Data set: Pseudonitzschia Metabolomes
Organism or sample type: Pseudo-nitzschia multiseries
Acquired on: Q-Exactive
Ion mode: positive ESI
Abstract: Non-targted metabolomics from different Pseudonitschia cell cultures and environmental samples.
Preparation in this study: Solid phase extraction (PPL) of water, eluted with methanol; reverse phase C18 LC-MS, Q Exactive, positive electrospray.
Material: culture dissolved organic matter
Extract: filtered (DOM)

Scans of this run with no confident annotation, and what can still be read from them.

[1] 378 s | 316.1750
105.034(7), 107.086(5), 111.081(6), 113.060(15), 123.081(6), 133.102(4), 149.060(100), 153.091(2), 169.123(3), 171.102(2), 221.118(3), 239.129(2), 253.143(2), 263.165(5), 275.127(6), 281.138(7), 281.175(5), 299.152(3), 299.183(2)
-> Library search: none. Tentative formulas, best first: C15H26NO6+ (76% of fragment height). If C15H26NO6+: peaks explained: 281.138 C15H21O5+, 149.060 C9H9O2+, 133.102 C10H13+, 123.081 C8H11O+, 113.060 C6H9O2+, 111.081 C7H11O+, 107.086 C8H11+, 105.034 C7H5O+.

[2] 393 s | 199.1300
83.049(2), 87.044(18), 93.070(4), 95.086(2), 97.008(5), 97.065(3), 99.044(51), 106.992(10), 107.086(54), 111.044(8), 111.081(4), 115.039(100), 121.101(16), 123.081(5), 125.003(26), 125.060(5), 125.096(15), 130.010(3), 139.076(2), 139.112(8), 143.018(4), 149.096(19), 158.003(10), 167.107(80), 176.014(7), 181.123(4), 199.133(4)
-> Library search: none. Formula: undetermined. Fragments with one fitting formula: 125.096 C8H13O+, 125.060 C7H9O2+, 123.081 C8H11O+.

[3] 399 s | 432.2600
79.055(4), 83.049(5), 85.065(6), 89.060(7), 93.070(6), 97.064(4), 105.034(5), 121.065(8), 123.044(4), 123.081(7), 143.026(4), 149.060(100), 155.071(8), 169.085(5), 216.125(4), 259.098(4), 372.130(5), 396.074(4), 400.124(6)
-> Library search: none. Tentative formulas, best first: C21H38NO8+ (71% of fragment height). The first would be C21H34O8 as [M+NH4]+. If C21H38NO8+: fragments: 169.085 C9H13O3+, 155.071 C8H11O3+, 149.060 C9H9O2+, 123.081 C8H11O+, 123.044 C7H7O2+, 121.065 C8H9O+, 105.034 C7H5O+, 97.064 C6H9O+, 93.070 C7H9+, 89.060 C4H9O2+, 85.065 C5H9O+, 83.049 C5H7O+, 79.055 C6H7+.

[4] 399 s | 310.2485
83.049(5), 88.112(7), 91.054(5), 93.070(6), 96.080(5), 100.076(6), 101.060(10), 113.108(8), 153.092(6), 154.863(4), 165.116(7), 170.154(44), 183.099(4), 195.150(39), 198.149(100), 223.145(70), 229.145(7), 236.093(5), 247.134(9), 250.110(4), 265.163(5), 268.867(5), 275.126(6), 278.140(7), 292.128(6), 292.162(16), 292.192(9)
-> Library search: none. Tentative formulas, best first: C17H32N3O2+ (66% of fragment height). Fragments with one fitting formula: 170.154 C10H20NO+, 113.108 C6H13N2+, 101.060 C5H9O2+, 100.076 C5H10NO+, 96.080 C6H10N+, 93.070 C7H9+, 91.054 C7H7+, 88.112 C5H14N+.

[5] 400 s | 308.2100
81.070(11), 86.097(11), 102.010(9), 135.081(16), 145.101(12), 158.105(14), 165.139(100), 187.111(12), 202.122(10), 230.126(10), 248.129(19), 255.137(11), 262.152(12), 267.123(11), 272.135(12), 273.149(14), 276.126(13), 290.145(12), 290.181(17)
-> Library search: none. Tentative formulas, best first: C13H31N3O3P+ (48% of fragment height). Fragments with one fitting formula: 165.139 C10H17N2+, 145.101 C11H13+, 86.097 C5H12N+, 81.070 C6H9+.

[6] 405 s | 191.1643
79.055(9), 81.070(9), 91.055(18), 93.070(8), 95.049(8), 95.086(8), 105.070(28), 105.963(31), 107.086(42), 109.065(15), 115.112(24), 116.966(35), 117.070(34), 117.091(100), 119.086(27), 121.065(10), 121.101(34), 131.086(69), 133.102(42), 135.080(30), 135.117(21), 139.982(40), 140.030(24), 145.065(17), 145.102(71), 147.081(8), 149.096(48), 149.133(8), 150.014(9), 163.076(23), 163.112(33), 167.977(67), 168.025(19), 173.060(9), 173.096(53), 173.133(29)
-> Ion C10H23O3+, likely [M+H]+ of C10H22O3; structure open. Some main peaks are unassigned, so the spectrum may be mixed.

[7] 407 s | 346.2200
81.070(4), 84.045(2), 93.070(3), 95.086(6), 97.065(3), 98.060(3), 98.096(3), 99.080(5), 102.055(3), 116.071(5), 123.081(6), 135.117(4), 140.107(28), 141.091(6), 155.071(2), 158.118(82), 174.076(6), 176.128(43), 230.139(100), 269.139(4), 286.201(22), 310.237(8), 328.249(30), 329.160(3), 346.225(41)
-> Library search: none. Formula: undetermined. Fragments with one fitting formula: 141.091 C8H13O2+, 140.107 C8H14NO+, 123.081 C8H11O+, 95.086 C7H11+.

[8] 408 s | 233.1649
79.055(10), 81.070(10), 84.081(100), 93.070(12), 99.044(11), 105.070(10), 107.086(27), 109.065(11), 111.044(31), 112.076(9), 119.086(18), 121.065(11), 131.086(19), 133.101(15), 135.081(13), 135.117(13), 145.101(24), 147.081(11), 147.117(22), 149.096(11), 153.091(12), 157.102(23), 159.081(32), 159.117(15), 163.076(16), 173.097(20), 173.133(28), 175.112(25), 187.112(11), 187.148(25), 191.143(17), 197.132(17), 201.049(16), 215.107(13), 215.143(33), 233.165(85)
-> Ion formula probably C14H21N2O+. This spectrum alone may not be enough to confirm it. (p = 0.84).
Possible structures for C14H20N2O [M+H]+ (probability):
- Cc1cccc(C)c1NC(=O)CN(C)C1CC1 (in silico): 0.11
- not listed: 0.89
Peak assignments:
- 79.055: C6H7+ (C8H14N2O lost)
- 81.070: C6H9+ (C8H12N2O lost)
- 84.081: C5H10N+ (C9H11NO lost)
- 93.070: C7H9+ (C7H12N2O lost)
- 105.070: C8H9+ (C6H12N2O lost)
- 107.086: C8H11+ (C6H10N2O lost)
- 109.065: C7H9O+ (C7H12N2 lost)
- 112.076: C6H10NO+ (C8H11N lost)
- 119.086: C9H11+ (C5H10N2O lost)
- 121.065: C8H9O+ (C6H12N2 lost)
- 131.086: C10H11+ (C4H10N2O lost)
- 133.101: C10H13+ (C4H8N2O lost)
- 135.081: C9H11O+ (C5H10N2 lost)
- 135.117: C10H15+ (C4H6N2O lost)
- 145.101: C11H13+ (C3H8N2O lost)
- 147.081: C10H11O+ (C4H10N2 lost)
- 147.117: C11H15+ (C3H6N2O lost)
- 149.096: C10H13O+ (C4H8N2 lost)
- 157.102: C12H13+ (C2H8N2O lost)
- 159.081: C11H11O+ (C3H10N2 lost)
- 159.117: C12H15+ (C2H6N2O lost)
- 173.097: C12H13O+ (C2H8N2 lost)
- 173.133: C13H17+ (CH4N2O lost)
- 175.112: C12H15O+ (C2H6N2 lost)
- 187.112: C13H15O+ (CH6N2 lost)
- 191.143: C13H19O+ (CH2N2 lost)
- 233.165: C14H21N2O+ (precursor)

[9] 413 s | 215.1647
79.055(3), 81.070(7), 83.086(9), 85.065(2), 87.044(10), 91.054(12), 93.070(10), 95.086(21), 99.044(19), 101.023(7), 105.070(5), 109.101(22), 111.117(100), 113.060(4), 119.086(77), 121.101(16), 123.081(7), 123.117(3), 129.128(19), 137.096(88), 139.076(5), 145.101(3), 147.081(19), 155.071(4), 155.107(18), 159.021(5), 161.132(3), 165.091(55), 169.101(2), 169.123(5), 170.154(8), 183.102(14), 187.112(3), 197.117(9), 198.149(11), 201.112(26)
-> Ion C12H23O3+, likely [M+H]+ of C12H22O3; structure open. (p = 0.83).
Peak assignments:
- 81.070: C6H9+ (C6H14O3 lost)
- 83.086: C6H11+ (C6H12O3 lost)
- 87.044: C4H7O2+ (C8H16O lost)
- 91.054: C7H7+ (C5H16O3 lost)
- 93.070: C7H9+ (C5H14O3 lost)
- 95.086: C7H11+ (C5H12O3 lost)
- 99.044: C5H7O2+ (C7H16O lost)
- 101.023: C4H5O3+ (C8H18 lost)
- 105.070: C8H9+ (C4H14O3 lost)
- 109.101: C8H13+ (C4H10O3 lost)
- 111.117: C8H15+ (C4H8O3 lost)
- 113.060: C6H9O2+ (C6H14O lost)
- 119.086: C9H11+ (C3H12O3 lost)
- 121.101: C9H13+ (C3H10O3 lost)
- 129.128: C8H17O+ (C4H6O2 lost)
- 137.096: C9H13O+ (C3H10O2 lost)
- 155.107: C9H15O2+ (C3H8O lost)
- 169.123: C10H17O2+ (C2H6O lost)

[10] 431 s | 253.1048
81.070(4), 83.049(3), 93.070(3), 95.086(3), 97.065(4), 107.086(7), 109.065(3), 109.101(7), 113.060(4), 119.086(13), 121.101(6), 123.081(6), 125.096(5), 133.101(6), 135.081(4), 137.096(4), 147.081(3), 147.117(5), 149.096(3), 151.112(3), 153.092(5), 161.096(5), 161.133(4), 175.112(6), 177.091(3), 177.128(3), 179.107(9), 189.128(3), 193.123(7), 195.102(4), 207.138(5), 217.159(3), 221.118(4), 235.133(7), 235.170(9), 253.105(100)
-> Ion formula probably C11H18NaO5+. This spectrum alone may not be enough to confirm it. (p = 0.68).
Peak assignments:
- 81.070: C6H9+ (C5H9NaO5 lost)
- 83.049: C5H7O+ (C6H11NaO4 lost)
- 93.070: C7H9+ (C4H9NaO5 lost)
- 95.086: C7H11+ (C4H7NaO5 lost)
- 97.065: C6H9O+ (C5H9NaO4 lost)
- 107.086: C8H11+ (C3H7NaO5 lost)
- 109.065: C7H9O+ (C4H9NaO4 lost)
- 109.101: C8H13+ (C3H5NaO5 lost)
- 113.060: C6H9O2+ (C5H9NaO3 lost)
- 119.086: C9H11+ (C2H7NaO5 lost)
- 121.101: C9H13+ (C2H5NaO5 lost)
- 123.081: C8H11O+ (C3H7NaO4 lost)
- 125.096: C8H13O+ (C3H5NaO4 lost)
- 133.101: C10H13+ (CH5NaO5 lost)
- 135.081: C9H11O+ (C2H7NaO4 lost)
- 137.096: C9H13O+ (C2H5NaO4 lost)
- 147.081: C10H11O+ (CH7NaO4 lost)
- 149.096: C10H13O+ (CH5NaO4 lost)
- 151.112: C10H15O+ (CH3NaO4 lost)
- 153.092: C9H13O2+ (C2H5NaO3 lost)
- 161.096: C11H13O+ (H5NaO4 lost)
- 177.091: C11H13O2+ (H5NaO3 lost)
- 179.107: C11H15O2+ (H3NaO3 lost)
- 195.102: C11H15O3+ (H3NaO2 lost)
- 253.105: C11H18NaO5+ (precursor)

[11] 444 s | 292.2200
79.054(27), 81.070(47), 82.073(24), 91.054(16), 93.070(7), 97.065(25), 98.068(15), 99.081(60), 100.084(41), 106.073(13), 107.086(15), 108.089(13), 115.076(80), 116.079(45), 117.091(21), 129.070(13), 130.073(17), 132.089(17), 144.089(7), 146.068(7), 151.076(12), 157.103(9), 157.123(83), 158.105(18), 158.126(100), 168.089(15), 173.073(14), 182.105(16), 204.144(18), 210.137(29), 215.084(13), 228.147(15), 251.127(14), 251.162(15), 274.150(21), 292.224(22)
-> Ion formula probably C15H31O5+. What was isolated is the M+1 isotope of that ion.

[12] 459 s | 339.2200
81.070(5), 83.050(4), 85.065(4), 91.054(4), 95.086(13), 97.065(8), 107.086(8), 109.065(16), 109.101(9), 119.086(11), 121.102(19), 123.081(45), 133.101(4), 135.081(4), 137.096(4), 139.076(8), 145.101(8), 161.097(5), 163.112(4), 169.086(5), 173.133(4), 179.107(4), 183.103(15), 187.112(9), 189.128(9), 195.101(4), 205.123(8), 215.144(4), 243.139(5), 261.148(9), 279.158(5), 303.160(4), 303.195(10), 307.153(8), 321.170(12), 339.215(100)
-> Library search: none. Formula: undetermined. Fragments with one fitting formula: 173.133 C13H17+, 163.112 C11H15O+, 145.101 C11H13+, 139.076 C8H11O2+, 137.096 C9H13O+, 135.081 C9H11O+, 133.101 C10H13+, 123.081 C8H11O+, 121.102 C9H13+, 119.086 C9H11+, 109.101 C8H13+, 109.065 C7H9O+, 107.086 C8H11+, 97.065 C6H9O+, 95.086 C7H11+, 91.054 C7H7+, 85.065 C5H9O+, 83.050 C5H7O+, 81.070 C6H9+.

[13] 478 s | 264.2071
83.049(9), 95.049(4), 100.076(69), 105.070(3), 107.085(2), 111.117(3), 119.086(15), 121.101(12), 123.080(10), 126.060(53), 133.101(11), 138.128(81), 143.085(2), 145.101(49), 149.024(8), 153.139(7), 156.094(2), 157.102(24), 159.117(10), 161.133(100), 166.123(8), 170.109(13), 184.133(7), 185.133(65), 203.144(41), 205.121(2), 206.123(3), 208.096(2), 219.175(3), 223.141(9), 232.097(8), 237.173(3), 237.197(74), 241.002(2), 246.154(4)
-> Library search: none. Tentative formulas, best first: C15H26N3O+ (85% of fragment height). The first would be C15H25N3O as [M+H]+. If C15H26N3O+: peaks explained: 237.197 C14H25N2O+, 203.144 C14H19O+, 185.133 C14H17+, 166.123 C10H16NO+, 161.133 C12H17+, 159.117 C12H15+, 157.102 C12H13+, 153.139 C9H17N2+, 145.101 C11H13+, 138.128 C9H16N+, 133.101 C10H13+, 123.080 C8H11O+, 121.101 C9H13+, 119.086 C9H11+, 100.076 C5H10NO+, 83.049 C5H7O+. Losses from the precursor: HCN to 237.197.

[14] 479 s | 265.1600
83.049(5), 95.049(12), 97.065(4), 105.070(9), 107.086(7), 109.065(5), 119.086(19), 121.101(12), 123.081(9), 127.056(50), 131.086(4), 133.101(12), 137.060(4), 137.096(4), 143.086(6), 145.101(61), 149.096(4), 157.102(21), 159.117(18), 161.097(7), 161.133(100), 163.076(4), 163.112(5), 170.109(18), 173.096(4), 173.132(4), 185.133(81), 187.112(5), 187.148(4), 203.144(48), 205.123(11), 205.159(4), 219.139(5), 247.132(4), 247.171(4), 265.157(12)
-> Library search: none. Formula: undetermined. Fragments with one fitting formula: 159.117 C12H15+, 157.102 C12H13+, 145.101 C11H13+, 143.086 C11H11+, 133.101 C10H13+, 121.101 C9H13+, 119.086 C9H11+, 109.065 C7H9O+, 107.086 C8H11+, 105.070 C8H9+, 95.049 C6H7O+, 83.049 C5H7O+.

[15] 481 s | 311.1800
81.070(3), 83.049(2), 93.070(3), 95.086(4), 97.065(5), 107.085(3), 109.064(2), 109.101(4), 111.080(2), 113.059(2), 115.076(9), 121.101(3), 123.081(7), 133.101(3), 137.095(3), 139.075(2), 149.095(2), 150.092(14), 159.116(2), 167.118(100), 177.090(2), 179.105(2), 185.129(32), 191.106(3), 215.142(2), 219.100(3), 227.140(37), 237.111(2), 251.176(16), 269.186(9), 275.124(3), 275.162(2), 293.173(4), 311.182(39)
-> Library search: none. Formula: undetermined. Fragments with one fitting formula: 167.118 C9H15N2O+, 150.092 C9H12NO+, 123.081 C8H11O+, 115.076 C6H11O2+, 97.065 C6H9O+.

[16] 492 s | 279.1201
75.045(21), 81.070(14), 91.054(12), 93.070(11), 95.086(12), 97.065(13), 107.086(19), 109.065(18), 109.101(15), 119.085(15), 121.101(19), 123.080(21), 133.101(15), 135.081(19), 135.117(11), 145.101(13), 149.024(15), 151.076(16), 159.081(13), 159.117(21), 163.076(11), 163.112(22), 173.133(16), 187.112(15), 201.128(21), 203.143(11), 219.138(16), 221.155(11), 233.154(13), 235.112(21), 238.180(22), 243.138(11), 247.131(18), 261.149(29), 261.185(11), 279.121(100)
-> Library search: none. Formula: undetermined. Fragments with one fitting formula: 163.112 C11H15O+, 135.117 C10H15+, 135.081 C9H11O+, 133.101 C10H13+, 123.080 C8H11O+, 121.101 C9H13+, 119.085 C9H11+, 109.101 C8H13+, 109.065 C7H9O+, 107.086 C8H11+, 97.065 C6H9O+, 95.086 C7H11+, 93.070 C7H9+, 91.054 C7H7+, 81.070 C6H9+, 75.045 C3H7O2+. Possible markers: 91.054 (benzyl or tropylium).
